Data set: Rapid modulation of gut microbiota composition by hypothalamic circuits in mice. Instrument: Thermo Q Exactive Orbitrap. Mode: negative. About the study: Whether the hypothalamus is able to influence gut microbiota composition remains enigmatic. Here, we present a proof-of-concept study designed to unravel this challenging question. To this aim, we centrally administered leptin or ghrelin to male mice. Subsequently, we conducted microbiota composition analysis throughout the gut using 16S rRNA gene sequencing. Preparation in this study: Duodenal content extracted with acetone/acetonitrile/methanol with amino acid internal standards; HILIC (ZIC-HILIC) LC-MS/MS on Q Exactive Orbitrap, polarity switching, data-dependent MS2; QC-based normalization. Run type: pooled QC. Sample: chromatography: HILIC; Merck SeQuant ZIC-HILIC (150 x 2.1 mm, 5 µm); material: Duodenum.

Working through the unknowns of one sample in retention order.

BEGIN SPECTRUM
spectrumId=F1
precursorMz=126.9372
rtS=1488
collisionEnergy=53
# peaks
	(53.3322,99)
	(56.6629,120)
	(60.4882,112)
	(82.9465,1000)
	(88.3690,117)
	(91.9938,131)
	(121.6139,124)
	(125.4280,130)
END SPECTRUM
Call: Reads as inorganic or metal-containing ion. A better scan would help confirm this.

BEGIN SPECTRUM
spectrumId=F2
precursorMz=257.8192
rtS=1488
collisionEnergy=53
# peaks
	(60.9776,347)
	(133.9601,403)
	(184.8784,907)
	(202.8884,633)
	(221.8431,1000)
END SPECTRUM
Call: Reads as inorganic or metal-containing ion.

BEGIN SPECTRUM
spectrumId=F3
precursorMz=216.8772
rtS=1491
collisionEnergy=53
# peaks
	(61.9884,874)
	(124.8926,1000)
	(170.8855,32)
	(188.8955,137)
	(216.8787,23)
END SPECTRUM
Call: Reads as inorganic or metal-containing ion.

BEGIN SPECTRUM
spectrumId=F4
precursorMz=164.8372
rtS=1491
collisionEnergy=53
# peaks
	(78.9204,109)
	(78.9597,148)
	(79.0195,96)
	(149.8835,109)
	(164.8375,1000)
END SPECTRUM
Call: Reads as inorganic or metal-containing ion.

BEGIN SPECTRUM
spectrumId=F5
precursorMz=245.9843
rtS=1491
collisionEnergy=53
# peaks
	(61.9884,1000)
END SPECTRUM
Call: Candidate ion formulas, none certain: C4H9NO7PS-, score 0.23.

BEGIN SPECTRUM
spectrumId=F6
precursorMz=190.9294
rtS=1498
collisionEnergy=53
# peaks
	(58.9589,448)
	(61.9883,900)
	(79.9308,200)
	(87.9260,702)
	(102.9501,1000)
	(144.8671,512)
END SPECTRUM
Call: Reads as inorganic or metal-containing ion.

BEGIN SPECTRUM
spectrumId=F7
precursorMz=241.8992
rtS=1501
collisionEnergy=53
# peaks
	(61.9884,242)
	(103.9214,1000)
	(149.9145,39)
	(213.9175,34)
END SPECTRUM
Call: Reads as inorganic or metal-containing ion.

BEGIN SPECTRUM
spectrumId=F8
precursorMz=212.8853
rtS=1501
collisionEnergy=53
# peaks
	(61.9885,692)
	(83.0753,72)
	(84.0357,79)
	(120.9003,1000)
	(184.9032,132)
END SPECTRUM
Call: Reads as inorganic or metal-containing ion. A better scan would help confirm this.

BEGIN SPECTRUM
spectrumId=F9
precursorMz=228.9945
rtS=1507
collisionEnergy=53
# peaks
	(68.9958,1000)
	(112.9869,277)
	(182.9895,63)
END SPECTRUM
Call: Best ion formula, uncertain: C4H3F6O4-.

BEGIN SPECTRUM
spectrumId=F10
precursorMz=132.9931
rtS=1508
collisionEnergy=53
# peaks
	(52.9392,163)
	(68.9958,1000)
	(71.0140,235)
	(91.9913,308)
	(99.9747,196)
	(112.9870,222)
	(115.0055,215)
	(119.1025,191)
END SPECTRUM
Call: By mass alone: 71.0140 C3H3O2-. The spectrum may be mixed.

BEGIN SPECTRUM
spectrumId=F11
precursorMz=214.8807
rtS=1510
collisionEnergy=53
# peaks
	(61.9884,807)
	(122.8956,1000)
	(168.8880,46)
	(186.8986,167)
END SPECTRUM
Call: Reads as inorganic or metal-containing ion.

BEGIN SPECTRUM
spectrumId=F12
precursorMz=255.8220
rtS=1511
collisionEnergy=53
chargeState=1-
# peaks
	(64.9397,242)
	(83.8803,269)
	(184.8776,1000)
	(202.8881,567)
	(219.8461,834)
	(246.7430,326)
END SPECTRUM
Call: Reads as inorganic or metal-containing ion.

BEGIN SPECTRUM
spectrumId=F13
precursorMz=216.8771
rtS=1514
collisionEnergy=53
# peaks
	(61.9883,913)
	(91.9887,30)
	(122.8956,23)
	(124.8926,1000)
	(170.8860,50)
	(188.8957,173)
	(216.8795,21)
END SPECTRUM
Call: Reads as inorganic or metal-containing ion.

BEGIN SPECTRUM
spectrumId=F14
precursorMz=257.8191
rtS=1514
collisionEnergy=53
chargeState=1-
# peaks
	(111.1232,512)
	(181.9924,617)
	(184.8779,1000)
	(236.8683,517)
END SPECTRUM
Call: Reads as inorganic or metal-containing ion. A better scan would help confirm this.

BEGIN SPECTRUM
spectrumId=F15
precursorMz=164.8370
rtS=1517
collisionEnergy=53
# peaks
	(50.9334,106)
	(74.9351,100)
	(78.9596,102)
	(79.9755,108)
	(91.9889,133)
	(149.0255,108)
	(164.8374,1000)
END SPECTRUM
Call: Reads as inorganic or metal-containing ion.

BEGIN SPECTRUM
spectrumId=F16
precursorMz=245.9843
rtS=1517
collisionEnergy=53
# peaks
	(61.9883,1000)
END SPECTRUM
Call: Candidate ion formulas, none certain: C4H9NO7PS-, score 0.74.

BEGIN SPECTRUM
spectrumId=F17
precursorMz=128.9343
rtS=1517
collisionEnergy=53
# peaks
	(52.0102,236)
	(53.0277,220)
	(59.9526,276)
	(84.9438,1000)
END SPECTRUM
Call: Reads as inorganic or metal-containing ion. The spectrum may be mixed.

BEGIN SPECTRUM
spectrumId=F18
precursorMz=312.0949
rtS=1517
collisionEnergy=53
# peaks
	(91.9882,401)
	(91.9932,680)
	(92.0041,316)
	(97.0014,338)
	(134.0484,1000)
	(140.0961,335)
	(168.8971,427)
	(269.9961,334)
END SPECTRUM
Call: [M+HCOO]- of C10H13N5O4; best candidate, uncertain: Adenosine, Nc1ncnc2c1ncn2C1OC(CO)C(O)C1O. Some main peaks are unassigned, so the spectrum may be mixed.

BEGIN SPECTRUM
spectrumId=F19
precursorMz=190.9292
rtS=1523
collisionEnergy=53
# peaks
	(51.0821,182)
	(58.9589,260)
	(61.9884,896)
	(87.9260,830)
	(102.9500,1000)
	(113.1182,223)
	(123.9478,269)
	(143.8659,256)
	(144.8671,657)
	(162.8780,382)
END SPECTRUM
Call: Reads as inorganic or metal-containing ion.

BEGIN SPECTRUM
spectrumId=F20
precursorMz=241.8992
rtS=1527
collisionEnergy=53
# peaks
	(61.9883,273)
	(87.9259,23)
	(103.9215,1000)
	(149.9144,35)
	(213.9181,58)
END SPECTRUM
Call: Reads as inorganic or metal-containing ion.

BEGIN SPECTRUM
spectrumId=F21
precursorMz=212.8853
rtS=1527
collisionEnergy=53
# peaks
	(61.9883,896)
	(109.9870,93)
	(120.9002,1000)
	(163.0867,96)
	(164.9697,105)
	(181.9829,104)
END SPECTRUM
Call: Reads as inorganic or metal-containing ion.

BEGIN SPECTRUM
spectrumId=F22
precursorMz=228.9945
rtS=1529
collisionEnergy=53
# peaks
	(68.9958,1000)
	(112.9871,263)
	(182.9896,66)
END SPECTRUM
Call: Best ion formula, uncertain: C4H3F6O4-.

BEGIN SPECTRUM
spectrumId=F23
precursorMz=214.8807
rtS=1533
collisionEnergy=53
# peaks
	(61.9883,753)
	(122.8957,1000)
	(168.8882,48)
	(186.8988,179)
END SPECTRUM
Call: Reads as inorganic or metal-containing ion.

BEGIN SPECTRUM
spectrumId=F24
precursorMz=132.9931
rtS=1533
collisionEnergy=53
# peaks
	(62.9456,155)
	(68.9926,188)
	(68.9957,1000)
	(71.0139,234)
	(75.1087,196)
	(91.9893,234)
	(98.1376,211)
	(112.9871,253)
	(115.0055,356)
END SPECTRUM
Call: Best ion formula, uncertain: C7HO3-. A better scan would help confirm this. Some main peaks are unassigned, so the spectrum may be mixed. The spectrum may be mixed.

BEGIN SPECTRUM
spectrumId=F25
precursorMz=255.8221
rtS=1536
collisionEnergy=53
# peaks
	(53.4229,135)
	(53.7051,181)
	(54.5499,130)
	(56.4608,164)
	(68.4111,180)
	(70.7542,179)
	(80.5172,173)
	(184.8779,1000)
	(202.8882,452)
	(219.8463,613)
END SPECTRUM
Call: Reads as inorganic or metal-containing ion.

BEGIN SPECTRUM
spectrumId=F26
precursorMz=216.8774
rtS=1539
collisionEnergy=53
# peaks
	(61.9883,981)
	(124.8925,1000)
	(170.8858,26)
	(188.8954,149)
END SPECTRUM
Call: Reads as inorganic or metal-containing ion.

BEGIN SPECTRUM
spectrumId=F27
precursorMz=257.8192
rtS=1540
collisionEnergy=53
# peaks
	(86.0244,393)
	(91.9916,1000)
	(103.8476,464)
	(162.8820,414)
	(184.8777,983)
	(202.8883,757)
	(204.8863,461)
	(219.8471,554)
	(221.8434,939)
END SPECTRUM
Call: Reads as inorganic or metal-containing ion.

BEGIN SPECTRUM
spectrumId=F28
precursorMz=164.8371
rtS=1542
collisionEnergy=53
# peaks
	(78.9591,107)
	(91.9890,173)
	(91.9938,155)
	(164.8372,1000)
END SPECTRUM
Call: Reads as inorganic or metal-containing ion. A better scan would help confirm this.

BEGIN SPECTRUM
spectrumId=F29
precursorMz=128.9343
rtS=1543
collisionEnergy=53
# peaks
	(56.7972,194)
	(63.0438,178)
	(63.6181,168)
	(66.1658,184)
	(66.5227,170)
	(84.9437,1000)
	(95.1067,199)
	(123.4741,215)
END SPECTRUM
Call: Reads as inorganic or metal-containing ion. A better scan would help confirm this. The spectrum may be mixed.

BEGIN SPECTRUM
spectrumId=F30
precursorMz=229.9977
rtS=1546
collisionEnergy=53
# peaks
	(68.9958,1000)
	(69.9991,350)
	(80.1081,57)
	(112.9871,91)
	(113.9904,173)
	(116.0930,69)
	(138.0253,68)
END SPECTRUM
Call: Best ion formula, uncertain: C4H3F6O4-. The selected precursor is its M+1 isotope peak.

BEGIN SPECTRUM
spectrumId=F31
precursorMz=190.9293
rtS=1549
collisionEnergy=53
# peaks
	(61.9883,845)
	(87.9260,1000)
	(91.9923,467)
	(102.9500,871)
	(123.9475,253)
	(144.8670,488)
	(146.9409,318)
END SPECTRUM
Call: Reads as inorganic or metal-containing ion.

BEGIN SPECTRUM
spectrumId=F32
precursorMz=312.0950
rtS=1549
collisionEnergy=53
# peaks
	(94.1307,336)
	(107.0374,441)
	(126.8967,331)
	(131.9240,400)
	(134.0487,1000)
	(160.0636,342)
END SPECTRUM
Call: Best ion formula, uncertain: C11H14N5O6-.
Structure candidates for C10H13N5O4 [M+HCOO]-, most likely first: Adenosine, Nc1ncnc2c1ncn2C1OC(CO)C(O)C1O 0.30 | other 0.70

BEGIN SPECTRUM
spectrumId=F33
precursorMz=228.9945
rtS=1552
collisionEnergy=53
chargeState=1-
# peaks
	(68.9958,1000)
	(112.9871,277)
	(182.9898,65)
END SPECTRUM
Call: Best ion formula, uncertain: C4H3F6O4-.

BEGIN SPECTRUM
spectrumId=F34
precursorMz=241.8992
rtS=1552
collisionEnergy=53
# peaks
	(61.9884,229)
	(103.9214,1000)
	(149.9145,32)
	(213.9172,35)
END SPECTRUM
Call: Reads as inorganic or metal-containing ion.
